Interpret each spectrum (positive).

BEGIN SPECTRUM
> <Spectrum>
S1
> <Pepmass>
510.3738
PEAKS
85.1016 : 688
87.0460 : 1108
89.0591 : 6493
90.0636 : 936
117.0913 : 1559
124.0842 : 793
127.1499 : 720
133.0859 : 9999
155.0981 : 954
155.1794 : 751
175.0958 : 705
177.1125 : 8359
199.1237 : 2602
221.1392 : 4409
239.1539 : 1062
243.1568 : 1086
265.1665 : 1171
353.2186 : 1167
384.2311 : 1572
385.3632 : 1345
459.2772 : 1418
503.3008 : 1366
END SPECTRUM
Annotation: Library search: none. No formula scored well. Low-mass fragments fit 155.1794 C11H23+, 89.0591 C4H9O2+, 85.1016 C6H13+. Commonly read as 89.0591 (polyethylene glycol unit), though other structures fit. RT 8.3 min.

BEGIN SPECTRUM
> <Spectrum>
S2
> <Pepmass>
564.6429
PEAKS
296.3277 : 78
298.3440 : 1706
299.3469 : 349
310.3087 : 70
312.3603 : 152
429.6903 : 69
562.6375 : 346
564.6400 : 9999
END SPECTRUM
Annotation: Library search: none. Ranked ion formulas (unconfirmed): C39H82N+ (score 0.37, explains 54%). RT 9.2 min.

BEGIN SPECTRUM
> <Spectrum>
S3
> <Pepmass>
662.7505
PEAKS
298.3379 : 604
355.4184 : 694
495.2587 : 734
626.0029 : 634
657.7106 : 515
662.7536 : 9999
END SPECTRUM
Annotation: Ion formula probably C46H96N+. This scan alone may not settle the call. RT 9.4 min.

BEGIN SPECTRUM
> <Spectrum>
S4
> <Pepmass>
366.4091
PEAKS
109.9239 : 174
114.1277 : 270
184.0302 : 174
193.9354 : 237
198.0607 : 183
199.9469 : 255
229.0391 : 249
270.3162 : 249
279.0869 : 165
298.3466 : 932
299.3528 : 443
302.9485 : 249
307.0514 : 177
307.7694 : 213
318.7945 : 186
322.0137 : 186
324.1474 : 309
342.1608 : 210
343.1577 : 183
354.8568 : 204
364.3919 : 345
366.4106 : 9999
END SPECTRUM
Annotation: Ion formula probably C25H52N+. RT 7.6 min.

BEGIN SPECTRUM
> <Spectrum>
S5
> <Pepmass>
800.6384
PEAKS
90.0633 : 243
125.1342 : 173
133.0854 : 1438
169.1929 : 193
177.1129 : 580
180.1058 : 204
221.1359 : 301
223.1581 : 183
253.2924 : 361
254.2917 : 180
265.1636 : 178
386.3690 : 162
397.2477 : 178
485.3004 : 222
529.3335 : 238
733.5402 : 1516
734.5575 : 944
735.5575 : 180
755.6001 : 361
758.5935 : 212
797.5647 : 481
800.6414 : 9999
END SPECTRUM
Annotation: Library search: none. No formula scored well. Losses from the precursor: C3H6 to 758.5935. Low-mass fragments fit 169.1929 C12H25+, 125.1342 C9H17+. RT 8.5 min.

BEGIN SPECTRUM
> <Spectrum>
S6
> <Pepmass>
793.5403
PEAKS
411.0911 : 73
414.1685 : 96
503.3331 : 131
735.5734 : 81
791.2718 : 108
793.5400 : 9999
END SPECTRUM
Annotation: Ion formula probably C40H82KO12+. This ion alone may not settle the call. RT 8.5 min.

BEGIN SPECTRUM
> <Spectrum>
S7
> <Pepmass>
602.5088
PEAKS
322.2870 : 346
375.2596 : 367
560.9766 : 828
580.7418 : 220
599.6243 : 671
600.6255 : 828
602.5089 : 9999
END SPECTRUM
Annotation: Ion formula probably C36H69NNaO4+. This ion alone may not settle the call. RT 9.2 min.

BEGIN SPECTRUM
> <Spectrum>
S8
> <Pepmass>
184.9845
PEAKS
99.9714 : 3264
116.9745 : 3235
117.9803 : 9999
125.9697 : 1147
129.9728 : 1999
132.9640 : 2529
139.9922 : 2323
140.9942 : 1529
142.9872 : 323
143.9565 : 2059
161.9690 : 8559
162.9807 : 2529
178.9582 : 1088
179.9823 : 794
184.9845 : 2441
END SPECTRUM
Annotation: Likely inorganic or metal-containing ion. RT 7.9 min.

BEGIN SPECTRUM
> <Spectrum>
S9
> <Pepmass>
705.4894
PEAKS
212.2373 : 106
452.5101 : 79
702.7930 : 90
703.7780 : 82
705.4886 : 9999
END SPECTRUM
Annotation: Ion formula probably C36H74KO10+. This ion alone may not settle the call. RT 8.5 min.

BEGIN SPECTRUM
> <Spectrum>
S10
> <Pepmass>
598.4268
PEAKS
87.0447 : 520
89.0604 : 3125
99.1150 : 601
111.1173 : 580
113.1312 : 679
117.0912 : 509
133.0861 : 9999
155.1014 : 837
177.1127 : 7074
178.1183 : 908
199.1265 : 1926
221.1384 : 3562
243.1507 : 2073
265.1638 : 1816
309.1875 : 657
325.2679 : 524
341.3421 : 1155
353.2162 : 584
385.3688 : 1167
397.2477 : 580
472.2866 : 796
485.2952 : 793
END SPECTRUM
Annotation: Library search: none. No formula scored well. Low-mass fragments fit 113.1312 C8H17+, 99.1150 C7H15+, 89.0604 C4H9O2+. Commonly read as 89.0604 (polyethylene glycol unit), though other structures fit. RT 8.2 min.

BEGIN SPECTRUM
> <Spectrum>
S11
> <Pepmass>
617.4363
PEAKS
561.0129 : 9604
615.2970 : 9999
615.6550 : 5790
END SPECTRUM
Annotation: Ion formula probably C32H66KO8+. This ion alone may not settle the call. RT 8.6 min.

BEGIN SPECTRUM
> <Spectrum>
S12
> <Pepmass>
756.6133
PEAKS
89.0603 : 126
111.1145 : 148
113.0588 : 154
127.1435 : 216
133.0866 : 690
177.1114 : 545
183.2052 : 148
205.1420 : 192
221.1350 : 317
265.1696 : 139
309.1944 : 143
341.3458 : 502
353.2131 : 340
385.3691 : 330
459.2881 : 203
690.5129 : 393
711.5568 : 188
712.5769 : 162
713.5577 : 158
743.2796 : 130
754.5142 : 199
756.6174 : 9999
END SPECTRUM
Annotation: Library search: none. No formula scored well. Losses from the precursor: C2H7N to 711.5568. Low-mass fragments fit 89.0603 C4H9O2+. Commonly read as 89.0603 (polyethylene glycol unit), though other structures fit. RT 8.5 min.

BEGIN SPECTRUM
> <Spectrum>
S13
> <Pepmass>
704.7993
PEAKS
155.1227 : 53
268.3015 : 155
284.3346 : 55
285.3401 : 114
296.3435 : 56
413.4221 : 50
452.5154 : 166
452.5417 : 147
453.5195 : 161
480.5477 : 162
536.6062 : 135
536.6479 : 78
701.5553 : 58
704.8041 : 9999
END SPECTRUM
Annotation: Tentatively trihexadecyl(methyl)azanium, CCCCCCCCCCCCCCCC[N+](C)(CCCCCCCCCCCCCCCC)CCCCCCCCCCCCCCCC or a related isomer (C49H102N, [M]+). RT 9.5 min.

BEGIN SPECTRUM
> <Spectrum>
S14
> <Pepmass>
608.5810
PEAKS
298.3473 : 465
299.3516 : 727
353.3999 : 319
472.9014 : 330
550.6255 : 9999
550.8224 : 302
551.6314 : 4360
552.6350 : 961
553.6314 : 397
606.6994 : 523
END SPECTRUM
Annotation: Likely inorganic or metal-containing ion. RT 9.9 min.

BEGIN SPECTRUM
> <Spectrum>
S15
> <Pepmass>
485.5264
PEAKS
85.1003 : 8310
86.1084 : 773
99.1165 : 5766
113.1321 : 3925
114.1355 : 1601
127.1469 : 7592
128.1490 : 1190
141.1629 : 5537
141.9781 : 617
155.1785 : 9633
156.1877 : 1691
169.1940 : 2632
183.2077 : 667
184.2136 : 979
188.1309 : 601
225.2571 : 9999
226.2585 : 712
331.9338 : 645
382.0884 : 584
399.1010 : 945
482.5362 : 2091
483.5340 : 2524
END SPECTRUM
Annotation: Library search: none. No formula scored well. Low-mass fragments fit 155.1785 C11H23+, 127.1469 C9H19+, 85.1003 C6H13+. RT 8.0 min.

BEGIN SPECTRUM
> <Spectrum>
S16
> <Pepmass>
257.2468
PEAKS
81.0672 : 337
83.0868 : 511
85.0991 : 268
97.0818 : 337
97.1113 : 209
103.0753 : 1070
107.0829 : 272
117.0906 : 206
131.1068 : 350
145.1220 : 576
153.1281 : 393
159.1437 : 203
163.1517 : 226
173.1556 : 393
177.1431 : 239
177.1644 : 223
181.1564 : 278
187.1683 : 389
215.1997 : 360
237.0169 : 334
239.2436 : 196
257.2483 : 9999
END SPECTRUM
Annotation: C16H33O2+; most likely C16H32O2 as [M+H]+. No structure assigned. RT 9.0 min.

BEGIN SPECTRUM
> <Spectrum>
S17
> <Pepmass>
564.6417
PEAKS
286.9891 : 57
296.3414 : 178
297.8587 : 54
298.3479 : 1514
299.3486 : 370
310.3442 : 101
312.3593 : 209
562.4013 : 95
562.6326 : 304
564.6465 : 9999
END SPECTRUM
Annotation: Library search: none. Ranked ion formulas (unconfirmed): C39H82N+ (score 0.51, explains 68%). RT 9.8 min.

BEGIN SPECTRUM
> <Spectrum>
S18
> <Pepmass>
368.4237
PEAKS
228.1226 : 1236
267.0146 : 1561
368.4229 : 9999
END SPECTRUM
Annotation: Ion formula probably C25H54N+. This scan alone may not settle the call. RT 9.2 min.

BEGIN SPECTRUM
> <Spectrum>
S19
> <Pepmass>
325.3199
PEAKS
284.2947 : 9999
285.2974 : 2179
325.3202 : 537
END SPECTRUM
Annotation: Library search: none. Ranked ion formulas (unconfirmed): C20H41N2O+ (score 0.53, explains 75%). RT 7.8 min.

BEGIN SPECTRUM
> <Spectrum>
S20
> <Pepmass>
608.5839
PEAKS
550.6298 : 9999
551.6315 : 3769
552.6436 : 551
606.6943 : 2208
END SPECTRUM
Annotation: Likely inorganic or metal-containing ion. RT 9.5 min.

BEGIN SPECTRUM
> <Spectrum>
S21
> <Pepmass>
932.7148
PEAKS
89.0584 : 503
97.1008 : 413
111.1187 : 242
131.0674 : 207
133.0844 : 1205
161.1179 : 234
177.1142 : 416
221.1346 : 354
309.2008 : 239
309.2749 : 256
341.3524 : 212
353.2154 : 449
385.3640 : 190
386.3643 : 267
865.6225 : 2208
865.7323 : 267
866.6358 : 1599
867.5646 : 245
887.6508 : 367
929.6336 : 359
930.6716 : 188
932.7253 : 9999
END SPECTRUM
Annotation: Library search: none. No formula scored well. Losses from the precursor: C2H7N to 887.6508. Low-mass fragments fit 97.1008 C7H13+, 89.0584 C4H9O2+. Commonly read as 89.0584 (polyethylene glycol unit), though other structures fit. RT 8.4 min.

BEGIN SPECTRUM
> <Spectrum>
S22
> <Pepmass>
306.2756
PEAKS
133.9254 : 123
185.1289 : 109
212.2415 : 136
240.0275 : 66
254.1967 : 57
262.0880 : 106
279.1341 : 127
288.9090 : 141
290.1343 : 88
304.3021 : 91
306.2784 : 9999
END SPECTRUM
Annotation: Ion formula probably C18H37NNaO+. This ion alone may not settle the call. RT 7.7 min.

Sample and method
MS platform: maXis
Preparation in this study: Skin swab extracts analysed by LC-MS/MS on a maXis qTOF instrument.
Run type: standard
Material: Aveeno body product (lotion)
Data set: skin swabs
Accession: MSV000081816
